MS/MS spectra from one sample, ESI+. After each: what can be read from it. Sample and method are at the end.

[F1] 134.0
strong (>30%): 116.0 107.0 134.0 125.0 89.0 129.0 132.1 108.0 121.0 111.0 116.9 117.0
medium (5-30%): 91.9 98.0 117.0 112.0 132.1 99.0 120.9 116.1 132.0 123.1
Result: Reads as inorganic or metal-containing ion. Retention 7.4 min.

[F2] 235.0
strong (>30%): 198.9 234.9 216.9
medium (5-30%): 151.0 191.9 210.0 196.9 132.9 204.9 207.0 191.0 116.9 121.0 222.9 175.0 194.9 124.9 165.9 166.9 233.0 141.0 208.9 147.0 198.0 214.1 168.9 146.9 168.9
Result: Reads as inorganic or metal-containing ion. Retention 7.4 min.

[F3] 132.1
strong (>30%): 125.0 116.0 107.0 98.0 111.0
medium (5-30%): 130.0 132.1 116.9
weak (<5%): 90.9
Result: Tentative composition C6H14NO2+. Retention 7.4 min.

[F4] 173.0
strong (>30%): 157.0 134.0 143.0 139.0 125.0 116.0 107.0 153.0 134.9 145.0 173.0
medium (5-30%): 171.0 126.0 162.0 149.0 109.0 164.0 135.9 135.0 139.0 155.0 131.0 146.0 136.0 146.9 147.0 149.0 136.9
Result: Reads as inorganic or metal-containing ion. Retention 7.5 min.

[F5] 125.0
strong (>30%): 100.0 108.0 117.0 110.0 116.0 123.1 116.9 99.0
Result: Reads as inorganic or metal-containing ion. Retention 7.6 min.

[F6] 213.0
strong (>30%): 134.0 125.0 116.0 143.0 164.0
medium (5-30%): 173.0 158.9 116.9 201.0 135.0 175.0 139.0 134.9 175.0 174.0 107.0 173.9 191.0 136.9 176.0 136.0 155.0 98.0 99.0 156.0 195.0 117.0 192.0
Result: Reads as inorganic or metal-containing ion. Retention 7.7 min.

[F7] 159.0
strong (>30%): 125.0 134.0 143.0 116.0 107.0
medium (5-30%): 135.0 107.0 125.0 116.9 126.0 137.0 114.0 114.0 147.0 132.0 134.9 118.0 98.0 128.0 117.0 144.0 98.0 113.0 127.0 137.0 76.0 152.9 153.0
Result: Reads as inorganic or metal-containing ion. Retention 7.8 min.

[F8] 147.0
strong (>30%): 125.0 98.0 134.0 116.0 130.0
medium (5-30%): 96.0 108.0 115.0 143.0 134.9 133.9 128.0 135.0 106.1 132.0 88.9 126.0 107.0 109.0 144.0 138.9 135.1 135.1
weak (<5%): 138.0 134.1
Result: Reads as inorganic or metal-containing ion. Retention 7.8 min.

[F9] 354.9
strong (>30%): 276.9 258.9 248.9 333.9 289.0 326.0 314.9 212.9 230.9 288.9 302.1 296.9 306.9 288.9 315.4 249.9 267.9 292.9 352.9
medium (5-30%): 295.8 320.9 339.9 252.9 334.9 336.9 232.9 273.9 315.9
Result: Reads as inorganic or metal-containing ion. Retention 8.0 min.

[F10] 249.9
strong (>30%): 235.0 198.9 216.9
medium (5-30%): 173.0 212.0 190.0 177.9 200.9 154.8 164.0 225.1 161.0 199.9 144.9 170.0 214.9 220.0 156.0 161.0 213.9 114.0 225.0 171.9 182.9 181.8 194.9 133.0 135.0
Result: Reads as inorganic or metal-containing ion. Retention 8.0 min.

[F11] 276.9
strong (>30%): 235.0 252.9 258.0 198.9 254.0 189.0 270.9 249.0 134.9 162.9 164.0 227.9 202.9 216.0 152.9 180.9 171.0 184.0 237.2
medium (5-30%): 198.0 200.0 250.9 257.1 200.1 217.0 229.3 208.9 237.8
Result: Reads as inorganic or metal-containing ion. Retention 8.2 min.

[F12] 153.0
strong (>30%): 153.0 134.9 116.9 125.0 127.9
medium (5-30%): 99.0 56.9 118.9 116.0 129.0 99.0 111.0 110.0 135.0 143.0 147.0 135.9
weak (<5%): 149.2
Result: Reads as inorganic or metal-containing ion. Retention 8.2 min.

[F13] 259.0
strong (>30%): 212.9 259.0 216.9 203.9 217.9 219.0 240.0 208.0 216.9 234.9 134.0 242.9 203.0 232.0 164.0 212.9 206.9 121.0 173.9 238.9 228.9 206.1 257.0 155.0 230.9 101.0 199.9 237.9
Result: Reads as inorganic or metal-containing ion. Retention 8.3 min.

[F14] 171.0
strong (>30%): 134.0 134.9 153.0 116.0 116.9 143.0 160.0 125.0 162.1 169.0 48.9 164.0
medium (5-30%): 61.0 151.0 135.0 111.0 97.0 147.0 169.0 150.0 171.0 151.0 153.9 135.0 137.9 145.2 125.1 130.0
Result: Reads as inorganic or metal-containing ion. Retention 8.3 min.

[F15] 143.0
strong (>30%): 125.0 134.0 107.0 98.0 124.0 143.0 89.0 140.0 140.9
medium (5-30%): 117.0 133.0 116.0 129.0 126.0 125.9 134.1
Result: Reads as inorganic or metal-containing ion. Retention 8.4 min.

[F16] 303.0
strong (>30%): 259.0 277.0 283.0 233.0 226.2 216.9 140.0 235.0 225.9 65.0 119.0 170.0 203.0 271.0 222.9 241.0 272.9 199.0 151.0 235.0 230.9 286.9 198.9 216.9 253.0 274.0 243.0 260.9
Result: Reads as inorganic or metal-containing ion. Retention 8.7 min.

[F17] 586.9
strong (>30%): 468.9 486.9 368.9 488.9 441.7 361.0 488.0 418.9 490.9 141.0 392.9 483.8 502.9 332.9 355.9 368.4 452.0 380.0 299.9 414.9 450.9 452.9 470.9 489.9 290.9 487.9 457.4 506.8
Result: Reads as inorganic or metal-containing ion. Retention 9.1 min.

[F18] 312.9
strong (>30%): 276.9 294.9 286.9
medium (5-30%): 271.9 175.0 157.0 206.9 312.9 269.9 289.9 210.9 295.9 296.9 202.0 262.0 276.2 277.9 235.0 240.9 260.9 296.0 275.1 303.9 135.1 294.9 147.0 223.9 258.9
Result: Reads as inorganic or metal-containing ion. Retention 9.2 min.

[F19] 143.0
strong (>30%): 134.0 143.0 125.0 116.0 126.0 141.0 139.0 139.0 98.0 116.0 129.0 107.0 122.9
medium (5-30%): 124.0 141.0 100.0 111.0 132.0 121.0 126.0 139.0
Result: Reads as inorganic or metal-containing ion. Retention 9.2 min.

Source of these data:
Source: Mus musculus
Instrument: maXis
This injection: material: serum
Data set: Autism MIA mouse model 20140808
